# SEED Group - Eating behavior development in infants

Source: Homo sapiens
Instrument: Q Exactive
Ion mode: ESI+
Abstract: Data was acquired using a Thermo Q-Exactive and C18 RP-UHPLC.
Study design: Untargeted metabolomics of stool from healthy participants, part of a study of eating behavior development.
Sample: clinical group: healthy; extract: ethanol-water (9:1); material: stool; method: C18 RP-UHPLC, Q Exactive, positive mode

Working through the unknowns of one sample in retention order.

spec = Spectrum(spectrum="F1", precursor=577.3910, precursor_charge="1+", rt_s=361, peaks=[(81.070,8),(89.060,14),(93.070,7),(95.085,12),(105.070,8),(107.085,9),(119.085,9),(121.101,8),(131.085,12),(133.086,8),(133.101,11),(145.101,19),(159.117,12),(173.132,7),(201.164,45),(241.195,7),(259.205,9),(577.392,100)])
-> By mass alone: 173.132 C13H17+, 159.117 C12H15+, 145.101 C11H13+, 131.085 C10H11+, 119.085 C9H11+, 107.085 C8H11+, 105.070 C8H9+, 95.085 C7H11+, 93.070 C7H9+, 89.060 C4H9O2+, 81.070 C6H9+. Commonly read as 89.060 (polyethylene glycol unit), though other structures fit. Tentative formulas, best first: C30H57O10+ (score 0.16, explains 96%). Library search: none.

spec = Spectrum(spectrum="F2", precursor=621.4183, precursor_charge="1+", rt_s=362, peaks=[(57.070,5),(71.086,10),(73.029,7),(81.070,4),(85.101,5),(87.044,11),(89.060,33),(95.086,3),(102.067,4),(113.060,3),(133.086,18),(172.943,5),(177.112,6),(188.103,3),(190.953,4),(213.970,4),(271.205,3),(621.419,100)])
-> [M+Na]+ of C30H62O11; a weak lead is CCCCCCCCCCOCCOCCOCCOCCOCCOCCOCCOCCOCCOCCO or something close to it.
Possible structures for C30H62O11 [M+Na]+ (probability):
- CCCCCCCCCCOCCOCCOCCOCCOCCOCCOCCOCCOCCOCCO, p=0.54
- other, p=0.46
Peak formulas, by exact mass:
- m/z 57.070 C4H9+
- m/z 71.086 C5H11+
- m/z 73.029 C3H5O2+
- m/z 81.070 C6H9+
- m/z 85.101 C6H13+
- m/z 87.044 C4H7O2+
- m/z 89.060 C4H9O2+
- m/z 95.086 C7H11+
- m/z 113.060 C6H9O2+
- m/z 177.112 C8H17O4+
- m/z 271.205 C19H27O+
- m/z 621.419 precursor

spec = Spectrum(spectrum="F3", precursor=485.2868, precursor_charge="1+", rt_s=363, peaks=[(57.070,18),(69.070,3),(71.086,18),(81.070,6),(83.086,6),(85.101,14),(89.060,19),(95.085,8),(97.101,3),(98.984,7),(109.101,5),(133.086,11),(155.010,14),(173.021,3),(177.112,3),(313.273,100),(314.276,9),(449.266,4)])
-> Tentatively the lipid LPG 16:0 (C22H45O9P, [M+H]+).
Peak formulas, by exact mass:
- m/z 57.070 C4H9+
- m/z 71.086 C5H11+
- m/z 81.070 C6H9+
- m/z 83.086 C6H11+
- m/z 85.101 C6H13+
- m/z 89.060 C4H9O2+
- m/z 95.085 C7H11+
- m/z 98.984 H4O4P+
- m/z 109.101 C8H13+
- m/z 155.010 C3H8O5P+
- m/z 313.273 C19H37O3+ (C3H9O6P lost)
- m/z 449.266 C22H42O7P+ (2 H2O lost)

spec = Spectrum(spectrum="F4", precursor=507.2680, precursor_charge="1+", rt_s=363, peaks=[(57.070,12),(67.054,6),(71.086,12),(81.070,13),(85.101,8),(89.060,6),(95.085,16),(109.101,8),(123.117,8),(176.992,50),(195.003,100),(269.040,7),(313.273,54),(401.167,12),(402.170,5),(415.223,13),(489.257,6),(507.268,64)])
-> Probably LPG 16:0, C22H45O9P, as [M+Na]+.
Peak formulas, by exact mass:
- m/z 57.070 C4H9+
- m/z 67.054 C5H7+
- m/z 71.086 C5H11+
- m/z 81.070 C6H9+
- m/z 85.101 C6H13+
- m/z 89.060 C4H9O2+
- m/z 95.085 C7H11+
- m/z 109.101 C8H13+
- m/z 123.117 C9H15+
- m/z 176.992 C3H7NaO5P+
- m/z 195.003 C3H9NaO6P+
- m/z 313.273 C19H37O3+ (C3H8NaO6P lost)
- m/z 489.257 C22H43NaO8P+ (H2O lost)
- m/z 507.268 precursor

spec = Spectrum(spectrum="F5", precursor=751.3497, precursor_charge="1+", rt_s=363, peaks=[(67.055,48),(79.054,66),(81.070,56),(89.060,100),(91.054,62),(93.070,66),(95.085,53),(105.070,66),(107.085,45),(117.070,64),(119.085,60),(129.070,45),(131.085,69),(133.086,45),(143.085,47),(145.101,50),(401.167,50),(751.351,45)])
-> By mass alone: 145.101 C11H13+, 143.085 C11H11+, 131.085 C10H11+, 129.070 C10H9+, 119.085 C9H11+, 117.070 C9H9+, 107.085 C8H11+, 105.070 C8H9+, 95.085 C7H11+, 93.070 C7H9+, 91.054 C7H7+, 89.060 C4H9O2+, 81.070 C6H9+, 79.054 C6H7+, 67.055 C5H7+. Commonly read as 91.054 (benzyl or tropylium), 89.060 (polyethylene glycol unit), though other structures fit. Tentative formulas, best first: C31H60O18P+ (score 0.28, explains 100%); C38H55O15+ (score 0.16, explains 100%); C33H55N2O17+ (score 0.12, explains 100%). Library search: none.

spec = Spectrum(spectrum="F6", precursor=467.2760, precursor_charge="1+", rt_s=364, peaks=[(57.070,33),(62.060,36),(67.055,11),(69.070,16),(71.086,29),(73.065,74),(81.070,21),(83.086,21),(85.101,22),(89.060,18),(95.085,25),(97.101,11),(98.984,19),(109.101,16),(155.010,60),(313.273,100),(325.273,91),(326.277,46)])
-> Tentative composition C22H44O8P+. A better scan would help confirm this.
Peak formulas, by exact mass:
- m/z 57.070 C4H9+
- m/z 67.055 C5H7+
- m/z 69.070 C5H9+
- m/z 71.086 C5H11+
- m/z 73.065 C4H9O+
- m/z 81.070 C6H9+
- m/z 83.086 C6H11+
- m/z 85.101 C6H13+
- m/z 89.060 C4H9O2+
- m/z 95.085 C7H11+
- m/z 97.101 C7H13+
- m/z 98.984 H4O4P+
- m/z 109.101 C8H13+
- m/z 155.010 C3H8O5P+
- m/z 313.273 C19H37O3+ (C3H7O5P lost)
- m/z 325.273 C20H37O3+ (C2H7O5P lost)

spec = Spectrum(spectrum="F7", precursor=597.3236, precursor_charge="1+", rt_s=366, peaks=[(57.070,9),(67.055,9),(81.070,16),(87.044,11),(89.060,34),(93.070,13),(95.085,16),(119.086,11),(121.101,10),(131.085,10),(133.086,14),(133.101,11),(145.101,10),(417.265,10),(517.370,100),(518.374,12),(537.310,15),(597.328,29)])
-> By mass alone: 145.101 C11H13+, 131.085 C10H11+, 119.086 C9H11+, 95.085 C7H11+, 93.070 C7H9+, 89.060 C4H9O2+, 87.044 C4H7O2+, 81.070 C6H9+, 67.055 C5H7+, 57.070 C4H9+. Commonly read as 89.060 (polyethylene glycol unit), though other structures fit. Formula: undetermined. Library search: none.

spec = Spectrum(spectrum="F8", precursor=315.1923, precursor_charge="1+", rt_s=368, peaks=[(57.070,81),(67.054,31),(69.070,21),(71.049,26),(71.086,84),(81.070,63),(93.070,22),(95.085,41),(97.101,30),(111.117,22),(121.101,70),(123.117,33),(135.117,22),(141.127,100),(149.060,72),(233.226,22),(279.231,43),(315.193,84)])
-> Likely formula C18H28O3 ([M+Na]+, ion C18H28NaO3+).
Peak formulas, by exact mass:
- m/z 57.070 C4H9+
- m/z 67.054 C5H7+
- m/z 69.070 C5H9+
- m/z 71.049 C4H7O+
- m/z 71.086 C5H11+
- m/z 81.070 C6H9+
- m/z 93.070 C7H9+
- m/z 95.085 C7H11+
- m/z 97.101 C7H13+
- m/z 111.117 C8H15+
- m/z 123.117 C9H15+ (C9H13NaO3 lost)
- m/z 135.117 C10H15+ (C8H13NaO3 lost)
- m/z 141.127 C9H17O+ (C9H11NaO2 lost)
- m/z 149.060 C9H9O2+ (C9H19NaO lost)
- m/z 315.193 precursor

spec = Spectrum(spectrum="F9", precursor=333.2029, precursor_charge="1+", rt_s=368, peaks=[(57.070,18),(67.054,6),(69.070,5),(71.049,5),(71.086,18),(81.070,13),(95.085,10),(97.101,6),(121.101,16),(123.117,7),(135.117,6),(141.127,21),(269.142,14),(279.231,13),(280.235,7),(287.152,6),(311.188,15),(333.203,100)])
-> Tentative composition C18H30NaO4+. Another ion of the same compound would help confirm this.
Peak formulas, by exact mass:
- m/z 57.070 C4H9+
- m/z 67.054 C5H7+
- m/z 69.070 C5H9+
- m/z 71.049 C4H7O+
- m/z 71.086 C5H11+
- m/z 81.070 C6H9+
- m/z 95.085 C7H11+
- m/z 97.101 C7H13+
- m/z 123.117 C9H15+
- m/z 135.117 C10H15+ (C8H15NaO4 lost)
- m/z 141.127 C9H17O+ (C9H13NaO3 lost)
- m/z 333.203 precursor

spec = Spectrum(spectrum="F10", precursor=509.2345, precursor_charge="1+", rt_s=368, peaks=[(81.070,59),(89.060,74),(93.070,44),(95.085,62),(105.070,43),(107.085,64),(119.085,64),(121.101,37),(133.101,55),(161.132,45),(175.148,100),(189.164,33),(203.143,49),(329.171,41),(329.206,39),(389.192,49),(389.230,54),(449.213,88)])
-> Losses from the precursor: C2H4O2 to 449.213, C6H12O6 to 329.171. By mass alone: 161.132 C12H17+, 119.085 C9H11+, 107.085 C8H11+, 105.070 C8H9+, 95.085 C7H11+, 93.070 C7H9+, 89.060 C4H9O2+, 81.070 C6H9+. Commonly read as 89.060 (polyethylene glycol unit), though other structures fit. Tentative formulas, best first: C21H37N2O12+ (score 0.25, explains 95%). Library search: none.

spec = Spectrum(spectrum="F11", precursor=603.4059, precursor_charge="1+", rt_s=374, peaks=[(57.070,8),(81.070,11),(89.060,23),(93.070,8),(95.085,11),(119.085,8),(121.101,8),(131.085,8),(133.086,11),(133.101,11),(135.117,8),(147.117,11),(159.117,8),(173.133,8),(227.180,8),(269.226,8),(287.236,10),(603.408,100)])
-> By mass alone: 173.133 C13H17+, 159.117 C12H15+, 147.117 C11H15+, 135.117 C10H15+, 131.085 C10H11+, 119.085 C9H11+, 95.085 C7H11+, 93.070 C7H9+, 89.060 C4H9O2+, 81.070 C6H9+, 57.070 C4H9+. Commonly read as 89.060 (polyethylene glycol unit), though other structures fit. Formula: undetermined. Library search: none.

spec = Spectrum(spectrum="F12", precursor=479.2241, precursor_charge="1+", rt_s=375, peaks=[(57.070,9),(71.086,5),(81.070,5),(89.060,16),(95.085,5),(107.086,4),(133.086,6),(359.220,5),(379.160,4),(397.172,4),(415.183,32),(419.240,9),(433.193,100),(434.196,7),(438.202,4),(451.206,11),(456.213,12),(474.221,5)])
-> By mass alone: 95.085 C7H11+, 89.060 C4H9O2+, 57.070 C4H9+. Commonly read as 89.060 (polyethylene glycol unit), though other structures fit. Formula: undetermined. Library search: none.

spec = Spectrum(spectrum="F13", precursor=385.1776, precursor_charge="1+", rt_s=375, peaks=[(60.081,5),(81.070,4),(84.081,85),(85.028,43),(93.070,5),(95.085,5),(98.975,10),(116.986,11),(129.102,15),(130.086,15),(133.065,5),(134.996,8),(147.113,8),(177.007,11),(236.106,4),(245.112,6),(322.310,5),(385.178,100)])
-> By mass alone: 147.113 C6H15N2O2+, 130.086 C6H12NO2+, 95.085 C7H11+, 93.070 C7H9+, 85.028 C4H5O2+, 84.081 C5H10N+, 81.070 C6H9+, 60.081 C3H10N+. Commonly read as 85.028 (the acylcarnitine marker), 84.081 (lysine or pipecolate immonium), though other structures fit. Formula: undetermined. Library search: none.

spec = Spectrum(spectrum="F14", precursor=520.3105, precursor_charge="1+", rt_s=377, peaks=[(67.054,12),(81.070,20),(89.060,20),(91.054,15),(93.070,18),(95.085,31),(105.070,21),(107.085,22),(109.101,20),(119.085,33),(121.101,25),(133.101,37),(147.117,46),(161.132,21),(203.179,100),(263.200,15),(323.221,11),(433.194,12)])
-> Tentative composition C23H47NNaO10+. Another ion of the same compound would help confirm this.
Peak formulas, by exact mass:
- m/z 67.054 C5H7+
- m/z 81.070 C6H9+
- m/z 89.060 C4H9O2+
- m/z 91.054 C7H7+
- m/z 93.070 C7H9+
- m/z 95.085 C7H11+
- m/z 105.070 C8H9+
- m/z 107.085 C8H11+
- m/z 109.101 C8H13+
- m/z 119.085 C9H11+
- m/z 147.117 C11H15+
- m/z 161.132 C12H17+
- m/z 203.179 C15H23+
- m/z 263.200 C17H27O2+

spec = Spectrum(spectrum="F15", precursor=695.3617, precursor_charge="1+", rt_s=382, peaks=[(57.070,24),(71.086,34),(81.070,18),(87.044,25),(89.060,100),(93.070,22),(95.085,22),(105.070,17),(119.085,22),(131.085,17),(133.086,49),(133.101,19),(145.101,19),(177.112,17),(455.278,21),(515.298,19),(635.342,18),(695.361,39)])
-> Tentative composition C34H56NaO13+. Another ion of the same compound would help confirm this.
Peak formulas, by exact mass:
- m/z 57.070 C4H9+
- m/z 71.086 C5H11+
- m/z 81.070 C6H9+
- m/z 87.044 C4H7O2+
- m/z 89.060 C4H9O2+
- m/z 93.070 C7H9+
- m/z 95.085 C7H11+
- m/z 105.070 C8H9+
- m/z 119.085 C9H11+
- m/z 131.085 C10H11+
- m/z 145.101 C11H13+
- m/z 177.112 C8H17O4+
- m/z 455.278 C26H40NaO5+
- m/z 515.298 C28H44NaO7+ (C6H12O6 lost)
- m/z 695.361 precursor
